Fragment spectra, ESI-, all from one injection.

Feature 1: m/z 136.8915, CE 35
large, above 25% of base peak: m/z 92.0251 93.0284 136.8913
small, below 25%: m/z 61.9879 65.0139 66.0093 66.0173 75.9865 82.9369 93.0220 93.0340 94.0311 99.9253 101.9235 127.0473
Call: No confident formula. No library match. Elutes at 2.7 min.

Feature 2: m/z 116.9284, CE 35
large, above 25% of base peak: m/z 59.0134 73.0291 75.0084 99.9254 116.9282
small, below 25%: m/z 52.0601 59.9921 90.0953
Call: No confident formula. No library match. Elutes at 2.7 min.

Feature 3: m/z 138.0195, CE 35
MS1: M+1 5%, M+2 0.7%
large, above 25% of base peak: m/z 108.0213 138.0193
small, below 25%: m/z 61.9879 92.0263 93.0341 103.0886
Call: Likely formula C6H5NO3 ([M-H]-, ion C6H4NO3-). Elutes at 2.7 min.

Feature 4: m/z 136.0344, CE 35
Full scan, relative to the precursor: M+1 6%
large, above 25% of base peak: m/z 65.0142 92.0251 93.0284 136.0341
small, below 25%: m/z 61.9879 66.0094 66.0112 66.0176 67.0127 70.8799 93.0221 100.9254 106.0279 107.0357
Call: Likely formula C5H4N4O ([M-H]-, ion C5H3N4O-). Class: Imidazopyrimidines. The selected precursor is its M+1 isotope peak. (p = 0.93). Elutes at 2.7 min.

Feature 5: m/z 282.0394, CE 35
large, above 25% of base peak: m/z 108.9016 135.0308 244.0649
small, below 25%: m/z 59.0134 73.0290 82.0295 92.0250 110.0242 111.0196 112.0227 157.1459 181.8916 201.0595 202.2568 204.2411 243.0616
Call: No confident formula. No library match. Elutes at 2.7 min.

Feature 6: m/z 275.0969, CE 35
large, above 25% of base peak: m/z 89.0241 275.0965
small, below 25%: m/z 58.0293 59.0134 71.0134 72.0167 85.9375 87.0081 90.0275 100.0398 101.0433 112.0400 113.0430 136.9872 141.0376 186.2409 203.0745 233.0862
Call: Likely formula C11H17NO7 ([M-H]-, ion C11H16NO7-). The selected precursor is its M+1 isotope peak. (p = 0.92). Elutes at 2.7 min.

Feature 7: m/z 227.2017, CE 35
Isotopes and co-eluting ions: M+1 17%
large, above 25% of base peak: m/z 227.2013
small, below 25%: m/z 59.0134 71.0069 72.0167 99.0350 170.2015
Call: Likely formula C14H28O2 ([M-H]-, ion C14H27O2-). Elutes at 2.7 min.

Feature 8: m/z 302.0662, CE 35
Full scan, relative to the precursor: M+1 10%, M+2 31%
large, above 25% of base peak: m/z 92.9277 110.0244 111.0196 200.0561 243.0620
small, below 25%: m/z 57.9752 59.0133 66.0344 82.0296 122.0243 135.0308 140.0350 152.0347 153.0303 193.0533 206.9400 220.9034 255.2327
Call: [M+Cl]- of C10H13N5O4; best candidate, uncertain: Adenosine, Nc1ncnc2c1ncn2C1OC(CO)C(O)C1O. This scan alone may not settle the call. (p = 0.51). Elutes at 2.7 min.
Annotated peaks: 153.0303: C6H5N2O3- loss of C4H8ClN3O | 140.0350: C6H6NO3- loss of C4H7ClN4O | 135.0308: C5H3N4O- loss of C5H10ClNO3 | 111.0196: C4H3N2O2- loss of C6H10ClN3O2 | 110.0244: C5H4NO2- loss of C5H9ClN4O2 | 82.0296: C4H4NO- | 66.0344: C4H4N- | 59.0133: C2H3O2-
Structure candidates for C10H13N5O4 [M+Cl]-, most likely first: Adenosine, Nc1ncnc2c1ncn2C1OC(CO)C(O)C1O (0.51) | Nc1nncc2c1ncn2C1OC(CO)C(O)C1O (0.03) | not listed (0.46)

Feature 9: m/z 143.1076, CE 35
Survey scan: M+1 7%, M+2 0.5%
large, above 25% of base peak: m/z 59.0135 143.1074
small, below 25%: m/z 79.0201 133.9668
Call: Likely formula C8H16O2 ([M-H]-, ion C8H15O2-). (p = 0.76). Elutes at 2.7 min.
Annotated peaks: 143.1074: precursor | 59.0135: C2H3O2- loss of C6H12
Structure candidates for C8H16O2 [M-H]-, most likely first: Hexyl acetate, CCCCCCOC(C)=O (0.25) | not listed (0.75)

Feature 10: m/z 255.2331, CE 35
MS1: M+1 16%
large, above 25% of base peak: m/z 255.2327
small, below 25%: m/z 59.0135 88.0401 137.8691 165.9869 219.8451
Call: Likely formula C16H32O2 ([M-H]-, ion C16H31O2-). Elutes at 2.7 min.

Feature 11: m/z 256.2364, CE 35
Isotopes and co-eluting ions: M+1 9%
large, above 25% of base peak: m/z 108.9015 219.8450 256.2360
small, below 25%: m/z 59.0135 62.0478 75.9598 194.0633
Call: Composition C16H31O2-; not identified further. The selected precursor is its M+1 isotope peak. Elutes at 2.7 min.

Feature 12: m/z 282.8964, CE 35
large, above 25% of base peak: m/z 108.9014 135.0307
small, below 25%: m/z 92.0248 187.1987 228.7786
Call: No confident formula. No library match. The spectrum may be mixed. Elutes at 2.7 min.

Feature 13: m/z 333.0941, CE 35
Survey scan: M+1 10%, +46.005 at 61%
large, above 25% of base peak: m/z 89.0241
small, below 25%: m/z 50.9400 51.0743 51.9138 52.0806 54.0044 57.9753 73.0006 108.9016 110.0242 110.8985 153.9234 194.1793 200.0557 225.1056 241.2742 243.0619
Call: Ranked ion formulas (unconfirmed): C12H17N2O9- (37% of fragment height). Top candidate: [M-H]- of C12H18N2O9. If C12H17N2O9-: fragments: 243.0619 C9H11N2O6-, 200.0557 C8H10NO5-, 110.0242 C5H4NO2-, 89.0241 C3H5O3-. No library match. Elutes at 2.7 min.

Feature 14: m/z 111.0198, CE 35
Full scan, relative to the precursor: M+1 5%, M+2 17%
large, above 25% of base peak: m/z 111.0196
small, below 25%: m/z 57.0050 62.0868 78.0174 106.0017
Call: Composition C4H3N2O2-; not identified further. This scan alone may not settle the call. Elutes at 2.7 min.

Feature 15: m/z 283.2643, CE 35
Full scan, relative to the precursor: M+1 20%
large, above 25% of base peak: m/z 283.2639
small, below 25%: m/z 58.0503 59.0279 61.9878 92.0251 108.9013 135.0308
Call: Composition C18H35O2-; not identified further. Elutes at 2.7 min.

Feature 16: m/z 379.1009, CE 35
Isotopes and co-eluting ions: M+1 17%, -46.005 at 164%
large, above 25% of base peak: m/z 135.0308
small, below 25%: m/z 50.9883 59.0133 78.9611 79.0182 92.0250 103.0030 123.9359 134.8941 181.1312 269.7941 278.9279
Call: No confident formula. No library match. Elutes at 2.8 min.

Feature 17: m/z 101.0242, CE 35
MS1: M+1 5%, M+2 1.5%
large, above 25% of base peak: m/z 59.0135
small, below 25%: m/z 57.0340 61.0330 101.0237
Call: Ion formula probably C4H5O3-. (p = 0.89). Elutes at 2.8 min.
Annotated peaks: 101.0237: precursor | 59.0135: C2H3O2- loss of C2H2O | 57.0340: C3H5O- loss of CO2

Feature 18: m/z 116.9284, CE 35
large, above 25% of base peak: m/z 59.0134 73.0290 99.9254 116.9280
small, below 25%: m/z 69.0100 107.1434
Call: No confident formula. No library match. Elutes at 2.8 min.

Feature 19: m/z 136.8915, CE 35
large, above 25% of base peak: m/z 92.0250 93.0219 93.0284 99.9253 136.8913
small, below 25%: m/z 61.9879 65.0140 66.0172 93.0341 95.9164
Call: No confident formula. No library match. Elutes at 2.8 min.

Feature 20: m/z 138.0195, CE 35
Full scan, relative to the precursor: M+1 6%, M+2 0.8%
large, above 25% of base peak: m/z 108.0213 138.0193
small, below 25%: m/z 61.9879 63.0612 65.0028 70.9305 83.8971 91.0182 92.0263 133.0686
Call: Likely formula C6H5NO3 ([M-H]-, ion C6H4NO3-). Elutes at 2.8 min.

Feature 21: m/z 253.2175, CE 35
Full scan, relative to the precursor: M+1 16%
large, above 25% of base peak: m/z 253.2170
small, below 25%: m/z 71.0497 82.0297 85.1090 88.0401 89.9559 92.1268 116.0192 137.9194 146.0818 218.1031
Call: Composition C16H29O2-; not identified further. Elutes at 2.8 min.

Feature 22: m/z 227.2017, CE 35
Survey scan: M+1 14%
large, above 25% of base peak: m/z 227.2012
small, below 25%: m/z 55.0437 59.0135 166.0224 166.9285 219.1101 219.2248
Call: Composition C14H27O2-; not identified further. Elutes at 2.8 min.

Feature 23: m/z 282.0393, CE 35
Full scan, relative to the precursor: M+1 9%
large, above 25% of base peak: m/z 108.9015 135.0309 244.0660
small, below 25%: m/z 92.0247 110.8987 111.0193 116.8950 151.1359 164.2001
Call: No confident formula. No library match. Elutes at 2.8 min.

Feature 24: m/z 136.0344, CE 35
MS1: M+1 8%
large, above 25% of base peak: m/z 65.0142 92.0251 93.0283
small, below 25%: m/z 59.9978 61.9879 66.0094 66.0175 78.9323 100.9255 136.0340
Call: Composition C5H3N4O-; not identified further. Class: Imidazopyrimidines. The selected precursor is its M+1 isotope peak. (p = 0.98). Elutes at 2.8 min.

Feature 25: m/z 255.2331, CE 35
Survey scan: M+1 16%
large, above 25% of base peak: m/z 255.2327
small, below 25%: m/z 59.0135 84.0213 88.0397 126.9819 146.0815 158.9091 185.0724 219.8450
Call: Likely formula C16H32O2 ([M-H]-, ion C16H31O2-). Elutes at 2.8 min.

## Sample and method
Organism: Vibrio cholerae
Mass spectrometer: Thermo Fusion Orbitrap
This injection: method: hilic neg; strain: N16961 background; material: bacterial cells; factor: mutanat; sample source: Bacterial origin
Data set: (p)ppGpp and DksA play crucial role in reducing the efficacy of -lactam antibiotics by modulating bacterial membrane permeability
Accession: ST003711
